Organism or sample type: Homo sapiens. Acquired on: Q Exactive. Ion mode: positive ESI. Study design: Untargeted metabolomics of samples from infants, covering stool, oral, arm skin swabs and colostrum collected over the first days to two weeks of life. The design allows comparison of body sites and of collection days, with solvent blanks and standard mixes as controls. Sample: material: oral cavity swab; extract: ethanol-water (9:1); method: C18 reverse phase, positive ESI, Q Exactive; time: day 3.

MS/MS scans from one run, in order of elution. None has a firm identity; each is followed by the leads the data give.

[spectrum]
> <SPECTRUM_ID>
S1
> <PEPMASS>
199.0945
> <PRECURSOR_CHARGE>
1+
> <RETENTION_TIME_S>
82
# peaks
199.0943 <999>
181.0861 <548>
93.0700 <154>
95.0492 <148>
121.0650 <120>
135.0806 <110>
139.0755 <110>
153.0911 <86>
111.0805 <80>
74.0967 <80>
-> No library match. No confident formula.

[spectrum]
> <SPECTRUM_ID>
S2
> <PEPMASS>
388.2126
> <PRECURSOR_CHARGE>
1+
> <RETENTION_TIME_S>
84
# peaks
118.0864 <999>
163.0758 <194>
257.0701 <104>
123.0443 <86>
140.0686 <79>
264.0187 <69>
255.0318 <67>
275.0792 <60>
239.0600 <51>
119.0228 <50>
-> Tentative composition C22H30NO5+. This scan alone may not settle the call. Estimated probability 0.71.
Peaks:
  m/z 163.0758 C10H11O2+
  m/z 123.0443 C7H7O2+
  m/z 118.0864 C5H12NO2+

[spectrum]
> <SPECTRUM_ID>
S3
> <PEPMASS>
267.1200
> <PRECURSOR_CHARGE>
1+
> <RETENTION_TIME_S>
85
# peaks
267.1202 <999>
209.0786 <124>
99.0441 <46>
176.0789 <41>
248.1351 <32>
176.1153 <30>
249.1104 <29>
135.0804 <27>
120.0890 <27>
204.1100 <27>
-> Tentative composition C12H20NaO5+. Estimated probability 0.60.
Peaks:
  m/z 267.1202 precursor
  m/z 249.1104 C12H18NaO4+ (loss of H2O)
  m/z 209.0786 C9H14NaO4+ (loss of C3H6O)
  m/z 135.0804 C9H11O+
  m/z 99.0441 C5H7O2+

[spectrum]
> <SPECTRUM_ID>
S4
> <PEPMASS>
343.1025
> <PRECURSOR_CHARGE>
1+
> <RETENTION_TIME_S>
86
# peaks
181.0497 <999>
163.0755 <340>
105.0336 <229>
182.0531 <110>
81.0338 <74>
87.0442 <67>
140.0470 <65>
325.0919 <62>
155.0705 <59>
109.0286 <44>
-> Tentatively COc1cc(C(=O)OCC2OC(O)C(O)C(O)C2O)cc(OC)c1O or a related isomer (C15H20O10, [M+H-H2O]+). Likely class: Tannins. Estimated probability 0.55.
Possible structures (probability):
  0.55 COc1cc(C(=O)OCC2OC(O)C(O)C(O)C2O)cc(OC)c1O as [M+H-H2O]+
  0.09 Benzoic acid + 1O, 2MeO, O-Hex, COc1cc(C(=O)OC2OC(CO)C(O)C(O)C2O)cc(OC)c1O as [M+H-H2O]+
  0.03 COc1cc2cc(OC)c1OC1OC(COC2=O)C(O)C(O)C1O as [M+H]+
  0.33 not listed
Peaks:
  m/z 325.0919 C15H17O8+ (loss of H2O)
  m/z 181.0497 C9H9O4+
  m/z 163.0755 C10H11O2+
  m/z 155.0705 C8H11O3+
  m/z 109.0286 C6H5O2+
  m/z 105.0336 C7H5O+
  m/z 87.0442 C4H7O2+
  m/z 81.0338 C5H5O+

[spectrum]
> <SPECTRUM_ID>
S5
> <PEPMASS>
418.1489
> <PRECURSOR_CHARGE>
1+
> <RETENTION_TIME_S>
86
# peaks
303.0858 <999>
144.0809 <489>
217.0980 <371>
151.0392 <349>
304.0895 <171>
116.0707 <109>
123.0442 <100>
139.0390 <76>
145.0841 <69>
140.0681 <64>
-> Likely formula C21H23NO8 ([M+H]+, ion C21H24NO8+). Estimated probability 0.83.
Possible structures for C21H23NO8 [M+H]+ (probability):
  0.16 O=C(O)C1CCCN1Cc1c(O)cc(O)c2c1OC(c1ccc(O)c(O)c1)C(O)C2 (in silico)
  0.84 not listed
Peaks:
  m/z 303.0858 C16H15O6+
  m/z 151.0392 C8H7O3+
  m/z 144.0809 C10H10N+
  m/z 139.0390 C7H7O3+
  m/z 123.0442 C7H7O2+
  m/z 116.0707 C5H10NO2+

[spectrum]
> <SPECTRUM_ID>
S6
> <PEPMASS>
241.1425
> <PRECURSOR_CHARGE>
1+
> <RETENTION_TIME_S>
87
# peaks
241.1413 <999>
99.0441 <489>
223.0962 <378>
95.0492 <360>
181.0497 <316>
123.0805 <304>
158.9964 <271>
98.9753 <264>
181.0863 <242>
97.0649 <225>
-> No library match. No confident formula. Small ions: 123.0805 C8H11O+, 99.0441 C5H7O2+, 97.0649 C6H9O+, 95.0492 C6H7O+.

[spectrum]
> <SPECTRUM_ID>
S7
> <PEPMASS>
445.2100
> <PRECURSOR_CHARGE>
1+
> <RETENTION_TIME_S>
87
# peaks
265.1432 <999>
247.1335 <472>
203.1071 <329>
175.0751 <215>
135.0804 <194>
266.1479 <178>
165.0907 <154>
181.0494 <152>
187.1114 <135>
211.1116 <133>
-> [M+H]+ of C21H32O10; probably dihydrophaseic acid 4-O-glucoside, CC(C=CC1(O)C2(C)COC1(C)CC(OC1OC(CO)C(O)C(O)C1O)C2)=CC(=O)O or a near isomer. Likely class: Prenol lipids. Estimated probability 0.83.
Possible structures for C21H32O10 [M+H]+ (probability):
  0.83 dihydrophaseic acid 4-O-glucoside, CC(C=CC1(O)C2(C)COC1(C)CC(OC1OC(CO)C(O)C(O)C1O)C2)=CC(=O)O
  0.17 not listed
Peaks:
  m/z 265.1432 C15H21O4+
  m/z 247.1335 C15H19O3+
  m/z 211.1116 C15H15O+
  m/z 203.1071 C13H15O2+
  m/z 187.1114 C13H15O+
  m/z 181.0494 C9H9O4+
  m/z 175.0751 C11H11O2+
  m/z 165.0907 C10H13O2+
  m/z 135.0804 C9H11O+

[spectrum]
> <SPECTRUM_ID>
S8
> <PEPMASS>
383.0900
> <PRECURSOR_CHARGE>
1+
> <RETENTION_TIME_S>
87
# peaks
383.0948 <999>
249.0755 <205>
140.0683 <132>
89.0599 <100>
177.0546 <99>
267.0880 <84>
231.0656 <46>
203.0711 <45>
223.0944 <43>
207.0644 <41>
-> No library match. No confident formula. Small ions: 89.0599 C4H9O2+.

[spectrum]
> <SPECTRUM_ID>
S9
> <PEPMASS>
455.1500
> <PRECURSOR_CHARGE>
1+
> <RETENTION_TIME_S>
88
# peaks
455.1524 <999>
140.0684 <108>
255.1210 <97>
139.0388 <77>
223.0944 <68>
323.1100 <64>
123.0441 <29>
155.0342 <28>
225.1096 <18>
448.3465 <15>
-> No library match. No confident formula. Small ions: 155.0342 C7H7O4+, 123.0441 C7H7O2+.

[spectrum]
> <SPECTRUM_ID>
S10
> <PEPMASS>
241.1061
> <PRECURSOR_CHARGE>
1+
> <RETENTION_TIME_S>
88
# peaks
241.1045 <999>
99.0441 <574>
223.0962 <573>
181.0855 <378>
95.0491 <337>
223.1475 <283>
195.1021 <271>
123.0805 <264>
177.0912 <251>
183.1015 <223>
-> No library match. Ranked ion formulas (unconfirmed): C12H17O5+, score 0.89. If right, neutral C12H16O5, [M+H]+. If C12H17O5+: fragments: 223.0962 C12H15O4+, 195.1021 C11H15O3+, 183.1015 C10H15O3+, 181.0855 C10H13O3+, 177.0912 C11H13O2+, 123.0805 C8H11O+, 99.0441 C5H7O2+, 95.0491 C6H7O+. Losses from the precursor: H2O to 223.0962, C2H4O2 to 181.0855, CH2O2 + H2O to 177.0912, C6H10O4 to 95.0491.

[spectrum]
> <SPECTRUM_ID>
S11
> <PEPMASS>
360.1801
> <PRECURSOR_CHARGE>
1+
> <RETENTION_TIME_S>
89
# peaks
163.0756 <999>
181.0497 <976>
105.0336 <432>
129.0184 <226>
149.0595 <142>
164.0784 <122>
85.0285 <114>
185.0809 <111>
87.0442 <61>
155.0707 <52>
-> Likely formula C20H22O5 ([M+NH4]+, ion C20H26NO5+). Likely class: Benzene and substituted derivatives. Estimated probability 0.89.
Possible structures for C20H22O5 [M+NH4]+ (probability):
  0.30 Di(propylene glycol) dibenzoate, CC(COCC(C)OC(=O)c1ccccc1)OC(=O)c1ccccc1
  0.14 2-(2-benzoyloxypropoxy)propyl benzoate, CC(COC(=O)c1ccccc1)OCC(C)OC(=O)c1ccccc1
  0.08 3-(3-benzoyloxypropoxy)propyl benzoate, O=C(OCCCOCCCOC(=O)c1ccccc1)c1ccccc1
  0.07 2-(1-benzoyloxypropan-2-yloxy)propyl benzoate, CC(COC(=O)c1ccccc1)OC(C)COC(=O)c1ccccc1
  0.41 not listed
Peaks:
  m/z 185.0809 C9H13O4+
  m/z 181.0497 C9H9O4+
  m/z 163.0756 C10H11O2+
  m/z 155.0707 C8H11O3+
  m/z 149.0595 C9H9O2+
  m/z 129.0184 C5H5O4+
  m/z 105.0336 C7H5O+
  m/z 87.0442 C4H7O2+
  m/z 85.0285 C4H5O2+

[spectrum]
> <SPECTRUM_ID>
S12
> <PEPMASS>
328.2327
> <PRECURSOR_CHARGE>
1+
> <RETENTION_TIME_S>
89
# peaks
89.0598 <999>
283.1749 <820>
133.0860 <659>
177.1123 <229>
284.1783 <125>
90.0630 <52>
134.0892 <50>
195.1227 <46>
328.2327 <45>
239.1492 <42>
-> Tentatively CCOCCOCCOCCOCCOCCOCCO (C14H30O7, [M+NH4]+). Likely class: Organooxygen compounds. Estimated probability 0.63.
Possible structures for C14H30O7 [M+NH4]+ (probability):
  0.63 CCOCCOCCOCCOCCOCCOCCO
  0.37 not listed
Peaks:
  m/z 328.2327 precursor
  m/z 283.1749 C12H27O7+ (loss of C2H7N)
  m/z 239.1492 C10H23O6+ (loss of C4H11NO)
  m/z 195.1227 C8H19O5+
  m/z 177.1123 C8H17O4+
  m/z 133.0860 C6H13O3+
  m/z 89.0598 C4H9O2+

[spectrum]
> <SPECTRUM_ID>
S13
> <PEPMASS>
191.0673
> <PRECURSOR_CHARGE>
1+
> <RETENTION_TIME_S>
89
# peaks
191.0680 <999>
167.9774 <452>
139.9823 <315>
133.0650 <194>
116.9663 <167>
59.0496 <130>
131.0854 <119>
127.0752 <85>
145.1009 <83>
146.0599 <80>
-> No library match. No confident formula. Small ions: 127.0752 C7H11O2+, 59.0496 C3H7O+.

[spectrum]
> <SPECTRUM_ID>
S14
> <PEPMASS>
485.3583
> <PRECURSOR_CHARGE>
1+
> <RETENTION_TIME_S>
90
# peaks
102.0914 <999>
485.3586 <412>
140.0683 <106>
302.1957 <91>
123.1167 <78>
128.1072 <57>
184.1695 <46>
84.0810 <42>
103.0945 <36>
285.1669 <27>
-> Likely CC1(C)CC(OC(=O)CCC(=O)OC2CC(C)(C)N(CCO)C(C)(C)C2)CC(C)(C)N1CCO (C26H48N2O6, [M+H]+). Likely class: Piperidines. Estimated probability 0.72.
Possible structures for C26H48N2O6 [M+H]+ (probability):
  0.72 CC1(C)CC(OC(=O)CCC(=O)OC2CC(C)(C)N(CCO)C(C)(C)C2)CC(C)(C)N1CCO
  0.04 CCON1C(C)(C)CC(OC(=O)CCC(=O)OC2CC(C)(C)N(OCC)C(C)(C)C2)CC1(C)C
  0.24 not listed
Peaks:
  m/z 485.3586 precursor
  m/z 302.1957 C15H28NO5+
  m/z 184.1695 C11H22NO+
  m/z 128.1072 C7H14NO+
  m/z 123.1167 C9H15+
  m/z 102.0914 C5H12NO+
  m/z 84.0810 C5H10N+ tetrahydropyridinium (piperidine type)

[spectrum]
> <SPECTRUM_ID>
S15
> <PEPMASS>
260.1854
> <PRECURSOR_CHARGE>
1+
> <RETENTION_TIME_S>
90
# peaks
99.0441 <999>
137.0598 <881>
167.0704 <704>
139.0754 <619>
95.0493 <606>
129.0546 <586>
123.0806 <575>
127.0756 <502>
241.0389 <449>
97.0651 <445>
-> Likely formula C13H22O4 ([M+NH4]+, ion C13H26NO4+). This scan alone may not settle the call. Estimated probability 0.83.
Peaks:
  m/z 139.0754 C8H11O2+
  m/z 137.0598 C8H9O2+
  m/z 129.0546 C6H9O3+
  m/z 127.0756 C7H11O2+
  m/z 123.0806 C8H11O+
  m/z 99.0441 C5H7O2+
  m/z 97.0651 C6H9O+
  m/z 95.0493 C6H7O+

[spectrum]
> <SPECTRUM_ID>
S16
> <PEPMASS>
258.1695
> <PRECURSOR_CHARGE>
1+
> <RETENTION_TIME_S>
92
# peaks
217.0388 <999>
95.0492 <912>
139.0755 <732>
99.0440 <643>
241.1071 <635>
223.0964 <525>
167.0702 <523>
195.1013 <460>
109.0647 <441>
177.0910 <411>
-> Likely formula C13H20O4 ([M+NH4]+, ion C13H24NO4+). Estimated probability 0.85.
Peaks:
  m/z 195.1013 C11H15O3+ (loss of C2H9NO)
  m/z 177.0910 C11H13O2+ (loss of C2H11NO2)
  m/z 139.0755 C8H11O2+
  m/z 109.0647 C7H9O+
  m/z 99.0440 C5H7O2+
  m/z 95.0492 C6H7O+

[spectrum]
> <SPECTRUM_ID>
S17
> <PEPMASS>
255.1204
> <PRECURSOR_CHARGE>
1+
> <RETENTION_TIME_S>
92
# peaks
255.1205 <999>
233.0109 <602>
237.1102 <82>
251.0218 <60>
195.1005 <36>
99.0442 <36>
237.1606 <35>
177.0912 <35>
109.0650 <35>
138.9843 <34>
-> Tentative composition C11H20NaO5+. This scan alone may not settle the call.

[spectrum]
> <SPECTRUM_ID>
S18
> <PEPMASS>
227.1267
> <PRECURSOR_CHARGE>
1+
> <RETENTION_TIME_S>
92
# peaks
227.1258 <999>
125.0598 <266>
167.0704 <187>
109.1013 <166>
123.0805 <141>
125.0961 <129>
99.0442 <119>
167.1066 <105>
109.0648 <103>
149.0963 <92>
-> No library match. No confident formula. Losses from the precursor: C2H4O2 to 167.1066. Small ions: 149.0963 C10H13O+, 125.0961 C8H13O+, 125.0598 C7H9O2+, 123.0805 C8H11O+, 109.1013 C8H13+, 109.0648 C7H9O+, 99.0442 C5H7O2+.

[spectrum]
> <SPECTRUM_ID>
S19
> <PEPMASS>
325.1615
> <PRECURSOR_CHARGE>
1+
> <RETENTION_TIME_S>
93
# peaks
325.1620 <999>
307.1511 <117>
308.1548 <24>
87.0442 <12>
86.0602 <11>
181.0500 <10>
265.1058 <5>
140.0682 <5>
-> Likely formula C15H26O6 ([M+Na]+, ion C15H26NaO6+). Estimated probability 0.76.
Peaks:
  m/z 325.1620 precursor
  m/z 307.1511 C15H24NaO5+ (loss of H2O)
  m/z 265.1058 C12H18NaO5+ (loss of C3H8O)
  m/z 87.0442 C4H7O2+

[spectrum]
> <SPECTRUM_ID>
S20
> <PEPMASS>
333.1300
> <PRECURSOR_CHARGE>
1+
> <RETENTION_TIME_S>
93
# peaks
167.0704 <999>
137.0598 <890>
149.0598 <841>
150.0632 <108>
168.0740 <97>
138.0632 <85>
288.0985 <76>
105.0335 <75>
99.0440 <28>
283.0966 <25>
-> The ion at 167.0704 would be the monomer if this is a proton-bound dimer. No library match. Ranked ion formulas (unconfirmed): C13H21N2O8+, score 0.16.

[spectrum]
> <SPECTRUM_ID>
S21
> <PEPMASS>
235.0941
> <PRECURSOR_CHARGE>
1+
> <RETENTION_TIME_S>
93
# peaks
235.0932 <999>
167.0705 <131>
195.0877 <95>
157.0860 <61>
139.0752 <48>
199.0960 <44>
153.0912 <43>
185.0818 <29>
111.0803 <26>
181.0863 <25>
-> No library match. No confident formula. Small ions: 157.0860 C8H13O3+, 111.0803 C7H11O+.

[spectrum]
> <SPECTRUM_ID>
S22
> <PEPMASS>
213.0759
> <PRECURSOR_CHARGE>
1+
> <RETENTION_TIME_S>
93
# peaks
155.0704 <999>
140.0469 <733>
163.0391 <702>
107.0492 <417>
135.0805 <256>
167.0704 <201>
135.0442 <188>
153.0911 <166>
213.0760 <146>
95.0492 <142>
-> Tentatively Danielone, COc1cc(C(=O)CO)cc(OC)c1O (C10H12O5, [M+H]+). Estimated probability 0.64.
Possible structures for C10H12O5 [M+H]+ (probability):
  0.64 Danielone, COc1cc(C(=O)CO)cc(OC)c1O
  0.36 not listed
Peaks:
  m/z 213.0760 precursor
  m/z 167.0704 C9H11O3+ (loss of CH2O2)
  m/z 163.0391 C9H7O3+ (loss of CH6O2)
  m/z 155.0704 C8H11O3+ (loss of C2H2O2)
  m/z 140.0469 C7H8O3+•
  m/z 135.0805 C9H11O+ (loss of CH2O4)
  m/z 135.0442 C8H7O2+ (loss of C2H6O3)
  m/z 107.0492 C7H7O+
  m/z 95.0492 C6H7O+

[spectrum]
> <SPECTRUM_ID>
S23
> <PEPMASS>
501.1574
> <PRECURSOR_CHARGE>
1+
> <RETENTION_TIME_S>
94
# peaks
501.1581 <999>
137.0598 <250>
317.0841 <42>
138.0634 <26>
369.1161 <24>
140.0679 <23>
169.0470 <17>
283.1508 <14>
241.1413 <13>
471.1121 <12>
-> Tentatively Kelampayoside A, COc1cc(OC2OC(COC3OCC(O)(CO)C3O)C(O)C(O)C2O)cc(OC)c1OC or a related isomer (C20H30O13, [M+Na]+). Estimated probability 0.61.
Possible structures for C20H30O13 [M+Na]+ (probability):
  0.10 Kelampayoside A, COc1cc(OC2OC(COC3OCC(O)(CO)C3O)C(O)C(O)C2O)cc(OC)c1OC
  0.05 COc1cc(OC2OC(COC3OCC(O)C(O)C3O)C(O)C(O)C2O)cc(OC)c1OC
  0.85 not listed
Peaks:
  m/z 501.1581 precursor
  m/z 471.1121 C18H24NaO13+ (loss of C2H6)
  m/z 369.1161 C15H22NaO9+
  m/z 317.0841 C11H18NaO9+
  m/z 283.1508 C13H24NaO5+
  m/z 241.1413 C11H22NaO4+
  m/z 169.0470 C6H10NaO4+
  m/z 137.0598 C8H9O2+

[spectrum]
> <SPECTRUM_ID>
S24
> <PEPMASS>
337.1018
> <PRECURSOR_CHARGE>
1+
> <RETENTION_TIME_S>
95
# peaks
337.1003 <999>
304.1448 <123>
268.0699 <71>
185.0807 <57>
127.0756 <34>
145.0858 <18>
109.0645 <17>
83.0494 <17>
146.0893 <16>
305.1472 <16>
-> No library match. No confident formula. Small ions: 127.0756 C7H11O2+, 83.0494 C5H7O+.

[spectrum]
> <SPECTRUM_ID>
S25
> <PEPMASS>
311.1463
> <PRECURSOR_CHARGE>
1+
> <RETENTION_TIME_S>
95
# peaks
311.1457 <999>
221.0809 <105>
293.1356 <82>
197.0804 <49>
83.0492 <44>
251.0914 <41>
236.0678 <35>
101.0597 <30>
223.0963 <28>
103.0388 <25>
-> Tentative composition C14H24NaO6+. This scan alone may not settle the call. Estimated probability 0.76.
Peaks:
  m/z 311.1457 precursor
  m/z 293.1356 C14H22NaO5+ (loss of H2O)
  m/z 223.0963 C12H15O4+ (loss of C2H9NaO2)
  m/z 197.0804 C10H13O4+
  m/z 103.0388 C4H7O3+
  m/z 101.0597 C5H9O2+
  m/z 83.0492 C5H7O+

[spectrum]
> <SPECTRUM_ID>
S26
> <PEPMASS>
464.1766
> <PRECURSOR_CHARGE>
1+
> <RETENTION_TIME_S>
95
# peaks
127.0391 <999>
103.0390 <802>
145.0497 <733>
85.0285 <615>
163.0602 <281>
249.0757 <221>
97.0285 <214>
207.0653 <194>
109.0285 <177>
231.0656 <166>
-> Tentatively COc1cc(OC2OC(COC(=O)CC(C)(O)CC(=O)O)C(O)C(O)C2O)ccc1O or a related isomer (C19H26O12, [M+NH4]+). Estimated probability 0.51.
Possible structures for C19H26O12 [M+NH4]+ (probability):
  0.28 COc1cc(OC2OC(COC(=O)CC(C)(O)CC(=O)O)C(O)C(O)C2O)ccc1O
  0.72 not listed
Peaks:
  m/z 249.0757 C13H13O5+
  m/z 231.0656 C13H11O4+
  m/z 207.0653 C11H11O4+
  m/z 163.0602 C6H11O5+
  m/z 145.0497 C6H9O4+
  m/z 127.0391 C6H7O3+
  m/z 109.0285 C6H5O2+
  m/z 103.0390 C4H7O3+
  m/z 97.0285 C5H5O2+
  m/z 85.0285 C4H5O2+

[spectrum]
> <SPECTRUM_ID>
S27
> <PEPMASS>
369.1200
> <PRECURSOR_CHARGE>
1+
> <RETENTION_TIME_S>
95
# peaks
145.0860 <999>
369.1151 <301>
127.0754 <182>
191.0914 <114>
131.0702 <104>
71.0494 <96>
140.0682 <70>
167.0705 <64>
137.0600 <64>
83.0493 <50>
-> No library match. Ranked ion formulas (unconfirmed): C18H17N4O5+, score 0.27; C14H25O9S+, score 0.10. Small ions: 145.0860 C7H13O3+, 131.0702 C6H11O3+, 127.0754 C7H11O2+, 71.0494 C4H7O+.

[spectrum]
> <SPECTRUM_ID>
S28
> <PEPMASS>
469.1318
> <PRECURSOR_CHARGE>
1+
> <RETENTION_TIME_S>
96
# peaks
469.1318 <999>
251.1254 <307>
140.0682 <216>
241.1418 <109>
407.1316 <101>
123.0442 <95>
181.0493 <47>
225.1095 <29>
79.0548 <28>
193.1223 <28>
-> Tentatively COc1cc(OC2OC(COC(=O)CC(C)(O)CC(=O)O)C(O)C(O)C2O)ccc1O or a related isomer (C19H26O12, [M+Na]+). This scan alone may not settle the call. Estimated probability 0.51.
Possible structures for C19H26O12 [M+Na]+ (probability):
  0.29 COc1cc(OC2OC(COC(=O)CC(C)(O)CC(=O)O)C(O)C(O)C2O)ccc1O
  0.71 not listed
Peaks:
  m/z 469.1318 precursor
  m/z 407.1316 C18H24NaO9+ (loss of CH2O3)
  m/z 251.1254 C12H20NaO4+
  m/z 241.1418 C11H22NaO4+
  m/z 225.1095 C10H18NaO4+
  m/z 193.1223 C12H17O2+
  m/z 181.0493 C9H9O4+
  m/z 123.0442 C7H7O2+
  m/z 79.0548 C6H7+

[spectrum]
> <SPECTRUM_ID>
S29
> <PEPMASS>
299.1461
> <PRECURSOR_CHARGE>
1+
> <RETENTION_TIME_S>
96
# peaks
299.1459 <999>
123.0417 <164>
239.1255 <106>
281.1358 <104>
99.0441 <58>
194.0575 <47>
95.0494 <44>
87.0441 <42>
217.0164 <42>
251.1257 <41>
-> Likely formula C13H24O6 ([M+Na]+, ion C13H24NaO6+). This scan alone may not settle the call. Estimated probability 0.84.
Peaks:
  m/z 299.1459 precursor
  m/z 281.1358 C13H22NaO5+ (loss of H2O)
  m/z 251.1257 C12H20NaO4+ (loss of CH4O2)
  m/z 239.1255 C11H20NaO4+ (loss of C2H4O2)
  m/z 123.0417 C5H8NaO2+
  m/z 99.0441 C5H7O2+
  m/z 95.0494 C6H7O+
  m/z 87.0441 C4H7O2+

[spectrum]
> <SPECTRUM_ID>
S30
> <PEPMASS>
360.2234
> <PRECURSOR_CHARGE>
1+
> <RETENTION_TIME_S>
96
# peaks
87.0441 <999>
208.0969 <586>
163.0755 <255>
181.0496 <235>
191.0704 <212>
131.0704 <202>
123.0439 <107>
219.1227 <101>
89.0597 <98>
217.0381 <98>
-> Tentative composition C14H34NO9+. Estimated probability 0.58.
Peaks:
  m/z 191.0704 C11H11O3+
  m/z 181.0496 C9H9O4+
  m/z 163.0755 C10H11O2+
  m/z 131.0704 C6H11O3+
  m/z 123.0439 C7H7O2+
  m/z 89.0597 C4H9O2+
  m/z 87.0441 C4H7O2+
